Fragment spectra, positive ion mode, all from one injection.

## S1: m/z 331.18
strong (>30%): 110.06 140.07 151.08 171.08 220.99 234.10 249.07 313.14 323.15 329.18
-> Best ion formula, uncertain: C16H27O7+. The call may need more than this one scan. Retention time: 3.4 min.

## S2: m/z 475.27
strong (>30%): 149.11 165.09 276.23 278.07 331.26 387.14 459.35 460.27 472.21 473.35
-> Best ion formula, uncertain: C25H40NaO7+. This ion alone may not settle the call. Retention time: 6.9 min.

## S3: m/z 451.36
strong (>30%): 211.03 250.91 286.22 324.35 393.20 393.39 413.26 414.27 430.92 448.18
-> Best ion formula, uncertain: C29H48NaO2+. This ion alone may not settle the call. Retention time: 10.1 min.

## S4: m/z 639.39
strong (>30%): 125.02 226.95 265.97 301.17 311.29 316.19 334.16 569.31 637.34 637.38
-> Best ion formula, uncertain: C36H56NaO8+. A better scan would help confirm this. Retention time: 10.9 min.

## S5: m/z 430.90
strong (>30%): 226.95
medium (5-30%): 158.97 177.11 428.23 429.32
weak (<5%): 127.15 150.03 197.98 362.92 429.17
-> Reads as inorganic or metal-containing ion. A better scan would help confirm this. Retention time: 11.1 min.

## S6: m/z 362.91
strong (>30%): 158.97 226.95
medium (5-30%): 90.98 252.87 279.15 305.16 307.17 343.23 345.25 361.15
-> Reads as inorganic or metal-containing ion. Retention time: 11.1 min.

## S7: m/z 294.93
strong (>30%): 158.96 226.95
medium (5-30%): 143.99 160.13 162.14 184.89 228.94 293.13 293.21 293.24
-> Reads as inorganic or metal-containing ion. Retention time: 11.3 min.

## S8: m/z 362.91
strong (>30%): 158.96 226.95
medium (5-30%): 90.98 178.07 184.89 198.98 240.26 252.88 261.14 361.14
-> Reads as inorganic or metal-containing ion. Retention time: 11.6 min.

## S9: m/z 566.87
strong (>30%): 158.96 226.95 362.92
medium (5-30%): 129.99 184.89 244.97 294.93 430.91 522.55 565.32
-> Reads as inorganic or metal-containing ion. A better scan would help confirm this. Retention time: 11.6 min.

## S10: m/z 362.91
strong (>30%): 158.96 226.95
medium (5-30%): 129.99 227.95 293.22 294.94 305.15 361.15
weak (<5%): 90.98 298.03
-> Reads as inorganic or metal-containing ion. Retention time: 12.1 min.

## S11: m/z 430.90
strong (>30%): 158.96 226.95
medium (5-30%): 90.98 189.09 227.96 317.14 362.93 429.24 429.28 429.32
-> Reads as inorganic or metal-containing ion. Retention time: 12.1 min.

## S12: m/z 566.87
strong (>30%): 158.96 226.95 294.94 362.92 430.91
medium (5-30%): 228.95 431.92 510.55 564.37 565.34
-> Reads as inorganic or metal-containing ion. A better scan would help confirm this. Retention time: 12.2 min.

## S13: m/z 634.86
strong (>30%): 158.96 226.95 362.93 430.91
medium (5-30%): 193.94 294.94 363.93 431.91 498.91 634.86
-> Reads as inorganic or metal-containing ion. A better scan would help confirm this. Retention time: 12.5 min.

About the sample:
Species: Cyanobacteria
MS platform: maXis
Preparation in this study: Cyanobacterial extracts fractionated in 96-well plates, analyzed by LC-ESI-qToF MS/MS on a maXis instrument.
Method: LC-ESI-qToF MS/MS, maXis
Study: Cyanobacteria
Repository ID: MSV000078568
